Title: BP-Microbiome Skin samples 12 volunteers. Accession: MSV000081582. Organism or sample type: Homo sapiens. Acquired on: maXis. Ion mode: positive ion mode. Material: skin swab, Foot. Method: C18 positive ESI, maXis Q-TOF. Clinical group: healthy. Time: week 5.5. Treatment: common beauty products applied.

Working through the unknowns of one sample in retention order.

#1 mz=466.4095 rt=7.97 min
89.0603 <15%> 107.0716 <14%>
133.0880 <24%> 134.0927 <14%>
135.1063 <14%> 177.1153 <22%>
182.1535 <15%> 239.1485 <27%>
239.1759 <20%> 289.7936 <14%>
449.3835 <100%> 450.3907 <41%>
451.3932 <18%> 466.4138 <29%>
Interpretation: Tentative composition C25H56NO6+. This scan alone may not settle the call.

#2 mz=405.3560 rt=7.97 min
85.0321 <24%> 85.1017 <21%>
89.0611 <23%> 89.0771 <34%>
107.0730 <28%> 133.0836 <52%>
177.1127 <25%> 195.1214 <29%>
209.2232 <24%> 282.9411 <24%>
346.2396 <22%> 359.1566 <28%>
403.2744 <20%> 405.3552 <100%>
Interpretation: Tentative composition C23H49O5+. This scan alone may not settle the call. Much of the strong signal is not assigned to this ion.

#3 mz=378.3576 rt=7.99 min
89.0611 <22%> 95.0000 <7%>
115.1142 <8%> 133.0891 <11%>
151.0966 <88%>(C6H15O4+) 153.1636 <8%>(C11H21+)
176.0455 <6%> 189.0065 <8%>
339.1885 <6%> 353.8232 <6%>
357.1920 <10%> 358.2117 <7%>
361.3315 <100%>(C21H45O4+ (NH3 lost)) 362.3326 <25%>
Interpretation: [M+NH4]+ of C21H44O4; a weak lead is 2-[2-(2-pentadecoxyethoxy)ethoxy]ethanol, CCCCCCCCCCCCCCCOCCOCCOCCO or something close to it. Likely class: Organooxygen compounds.
Possible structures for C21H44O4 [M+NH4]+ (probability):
2-[2-(2-pentadecoxyethoxy)ethoxy]ethanol, CCCCCCCCCCCCCCCOCCOCCOCCO 57%
something else 43%

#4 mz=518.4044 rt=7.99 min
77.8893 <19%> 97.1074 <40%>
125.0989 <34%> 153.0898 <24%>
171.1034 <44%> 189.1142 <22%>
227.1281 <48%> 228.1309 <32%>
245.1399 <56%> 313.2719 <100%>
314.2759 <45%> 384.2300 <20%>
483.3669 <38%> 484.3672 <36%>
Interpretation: Tentative composition C28H56NO7+.

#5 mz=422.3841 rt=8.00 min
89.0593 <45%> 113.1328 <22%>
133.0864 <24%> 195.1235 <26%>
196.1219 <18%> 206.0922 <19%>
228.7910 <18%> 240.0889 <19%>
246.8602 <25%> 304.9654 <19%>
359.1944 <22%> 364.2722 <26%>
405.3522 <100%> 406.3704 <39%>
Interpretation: Tentative composition C23H52NO5+. This scan alone may not settle the call.

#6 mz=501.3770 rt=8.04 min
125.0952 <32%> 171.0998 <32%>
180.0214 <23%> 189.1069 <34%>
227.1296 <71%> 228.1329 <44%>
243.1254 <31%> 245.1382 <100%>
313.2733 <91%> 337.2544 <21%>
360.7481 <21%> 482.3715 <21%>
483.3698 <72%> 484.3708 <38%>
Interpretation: The ion is C28H53O7+. This ion alone may not settle the call. Much of the strong signal is not assigned to this ion.

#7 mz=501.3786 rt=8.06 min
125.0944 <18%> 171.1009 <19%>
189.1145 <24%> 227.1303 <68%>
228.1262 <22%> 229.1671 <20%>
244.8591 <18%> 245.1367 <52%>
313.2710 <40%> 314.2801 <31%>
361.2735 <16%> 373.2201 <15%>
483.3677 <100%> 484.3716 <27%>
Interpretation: The ion is C28H53O7+. This ion alone may not settle the call.

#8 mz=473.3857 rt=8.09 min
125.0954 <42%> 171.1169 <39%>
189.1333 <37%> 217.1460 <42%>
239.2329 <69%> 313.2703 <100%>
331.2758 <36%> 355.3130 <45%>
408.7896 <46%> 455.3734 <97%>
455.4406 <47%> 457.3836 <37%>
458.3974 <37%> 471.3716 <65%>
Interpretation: Precursor loses H2O to 455.3734. By mass alone: 171.1169 C13H15+. No confident formula. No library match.

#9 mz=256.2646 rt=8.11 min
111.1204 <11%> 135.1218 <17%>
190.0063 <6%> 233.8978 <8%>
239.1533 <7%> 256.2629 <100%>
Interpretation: Tentative composition C16H34NO+. This scan alone may not settle the call.

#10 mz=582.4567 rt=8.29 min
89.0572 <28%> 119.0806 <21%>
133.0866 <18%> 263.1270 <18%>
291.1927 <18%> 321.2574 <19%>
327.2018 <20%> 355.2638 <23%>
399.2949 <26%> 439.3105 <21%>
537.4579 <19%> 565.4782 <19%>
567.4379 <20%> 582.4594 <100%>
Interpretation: Tentative composition C30H64NO9+. This spectrum alone may not be enough to confirm it.

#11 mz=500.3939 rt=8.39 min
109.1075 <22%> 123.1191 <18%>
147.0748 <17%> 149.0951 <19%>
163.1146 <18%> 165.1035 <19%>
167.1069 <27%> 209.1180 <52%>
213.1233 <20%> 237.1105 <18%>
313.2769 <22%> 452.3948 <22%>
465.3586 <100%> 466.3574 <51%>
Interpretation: Tentative composition C28H54NO6+.

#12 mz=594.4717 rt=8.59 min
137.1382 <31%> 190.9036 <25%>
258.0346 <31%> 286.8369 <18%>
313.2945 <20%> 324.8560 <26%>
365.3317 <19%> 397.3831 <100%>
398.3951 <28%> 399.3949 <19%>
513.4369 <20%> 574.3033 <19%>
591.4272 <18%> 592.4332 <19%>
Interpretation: Tentative composition C35H64NO6+. Much of the strong signal is not assigned to this ion.

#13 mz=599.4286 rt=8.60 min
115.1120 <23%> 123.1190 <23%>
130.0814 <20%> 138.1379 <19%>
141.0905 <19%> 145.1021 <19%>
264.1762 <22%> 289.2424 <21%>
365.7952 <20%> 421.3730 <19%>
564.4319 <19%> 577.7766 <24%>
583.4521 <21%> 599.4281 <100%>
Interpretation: Tentative composition C35H60NaO6+. This ion alone may not settle the call. Much of the strong signal is not assigned to this ion.

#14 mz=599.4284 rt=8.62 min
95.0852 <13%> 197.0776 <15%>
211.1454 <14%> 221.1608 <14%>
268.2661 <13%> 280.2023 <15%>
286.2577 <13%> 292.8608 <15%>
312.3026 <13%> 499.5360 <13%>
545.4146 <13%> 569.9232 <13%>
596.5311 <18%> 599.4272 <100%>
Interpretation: Tentative composition C35H60NaO6+. This ion alone may not settle the call.

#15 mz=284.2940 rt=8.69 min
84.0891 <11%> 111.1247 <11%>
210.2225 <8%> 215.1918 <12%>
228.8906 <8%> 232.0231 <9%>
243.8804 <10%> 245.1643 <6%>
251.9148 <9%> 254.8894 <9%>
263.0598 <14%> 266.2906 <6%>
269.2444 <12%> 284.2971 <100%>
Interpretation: Tentative composition C18H38NO+. This scan alone may not settle the call.

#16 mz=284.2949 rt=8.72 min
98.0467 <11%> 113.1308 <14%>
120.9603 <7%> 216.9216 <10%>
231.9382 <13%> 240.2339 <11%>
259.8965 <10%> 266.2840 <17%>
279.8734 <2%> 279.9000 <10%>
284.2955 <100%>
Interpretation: Tentative composition C18H38NO+.

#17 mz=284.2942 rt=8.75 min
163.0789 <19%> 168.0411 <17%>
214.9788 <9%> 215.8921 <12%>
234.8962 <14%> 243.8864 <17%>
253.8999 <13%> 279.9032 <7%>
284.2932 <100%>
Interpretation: Tentative composition C18H38NO+.

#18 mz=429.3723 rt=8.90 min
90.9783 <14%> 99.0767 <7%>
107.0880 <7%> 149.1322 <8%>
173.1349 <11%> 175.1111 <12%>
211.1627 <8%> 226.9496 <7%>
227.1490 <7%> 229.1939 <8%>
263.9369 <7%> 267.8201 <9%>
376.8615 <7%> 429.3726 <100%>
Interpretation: Tentative composition C29H49O2+. This scan alone may not settle the call.

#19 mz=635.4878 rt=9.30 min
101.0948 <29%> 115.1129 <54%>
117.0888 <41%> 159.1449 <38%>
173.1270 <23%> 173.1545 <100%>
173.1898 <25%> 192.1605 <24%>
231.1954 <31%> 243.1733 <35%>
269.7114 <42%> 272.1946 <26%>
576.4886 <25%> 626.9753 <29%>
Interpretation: By mass alone: 173.1898 C11H25O+, 115.1129 C7H15O+. No confident formula. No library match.

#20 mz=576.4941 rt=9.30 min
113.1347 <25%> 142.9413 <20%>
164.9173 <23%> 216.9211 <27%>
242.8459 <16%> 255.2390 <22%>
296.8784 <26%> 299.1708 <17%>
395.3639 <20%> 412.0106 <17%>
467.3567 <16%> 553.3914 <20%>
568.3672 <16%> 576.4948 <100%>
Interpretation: Tentative composition C34H67NNaO4+. This ion alone may not settle the call. Much of the strong signal is not assigned to this ion.

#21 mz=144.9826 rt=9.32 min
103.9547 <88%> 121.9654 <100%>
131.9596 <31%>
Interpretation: Reads as inorganic or metal-containing ion.

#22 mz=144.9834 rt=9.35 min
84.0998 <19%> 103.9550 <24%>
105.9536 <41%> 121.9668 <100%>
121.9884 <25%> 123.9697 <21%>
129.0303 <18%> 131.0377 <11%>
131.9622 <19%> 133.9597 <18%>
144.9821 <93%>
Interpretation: Tentative composition C5H2N2NaS+. This scan alone may not settle the call. Much of the strong signal is not assigned to this ion.

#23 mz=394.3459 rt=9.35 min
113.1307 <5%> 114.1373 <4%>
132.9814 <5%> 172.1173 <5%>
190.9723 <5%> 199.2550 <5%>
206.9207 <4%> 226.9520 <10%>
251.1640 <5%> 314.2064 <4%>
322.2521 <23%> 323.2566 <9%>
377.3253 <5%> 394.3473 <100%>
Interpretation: Tentative composition C28H44N+.

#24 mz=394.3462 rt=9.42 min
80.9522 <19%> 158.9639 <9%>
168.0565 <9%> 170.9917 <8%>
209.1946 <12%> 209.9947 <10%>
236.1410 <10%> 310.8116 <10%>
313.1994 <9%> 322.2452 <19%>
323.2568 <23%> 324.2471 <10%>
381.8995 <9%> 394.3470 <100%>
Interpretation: The ion is C28H44N+. This scan alone may not settle the call.

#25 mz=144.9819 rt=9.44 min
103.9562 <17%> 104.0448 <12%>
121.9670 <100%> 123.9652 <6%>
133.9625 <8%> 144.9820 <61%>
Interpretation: Tentative composition C5H2N2NaS+. This scan alone may not settle the call. Much of the strong signal is not assigned to this ion.

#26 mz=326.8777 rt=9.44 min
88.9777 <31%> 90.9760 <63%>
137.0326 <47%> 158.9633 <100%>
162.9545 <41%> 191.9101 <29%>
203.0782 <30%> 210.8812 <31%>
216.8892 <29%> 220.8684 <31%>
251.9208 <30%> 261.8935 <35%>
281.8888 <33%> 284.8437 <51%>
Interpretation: Reads as inorganic or metal-containing ion. This scan alone may not settle the call.

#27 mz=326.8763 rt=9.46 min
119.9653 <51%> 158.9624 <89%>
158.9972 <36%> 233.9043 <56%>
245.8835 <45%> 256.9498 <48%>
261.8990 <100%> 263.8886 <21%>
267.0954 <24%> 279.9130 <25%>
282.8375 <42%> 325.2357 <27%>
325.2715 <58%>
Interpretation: Reads as inorganic or metal-containing ion. This scan alone may not settle the call.

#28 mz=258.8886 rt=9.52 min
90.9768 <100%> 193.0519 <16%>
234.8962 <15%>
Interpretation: Reads as inorganic or metal-containing ion. This scan alone may not settle the call.

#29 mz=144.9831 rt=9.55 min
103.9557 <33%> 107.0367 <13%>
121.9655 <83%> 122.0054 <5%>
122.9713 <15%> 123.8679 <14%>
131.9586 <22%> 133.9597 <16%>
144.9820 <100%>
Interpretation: Tentative composition C5H2N2NaS+. This scan alone may not settle the call. Much of the strong signal is not assigned to this ion.
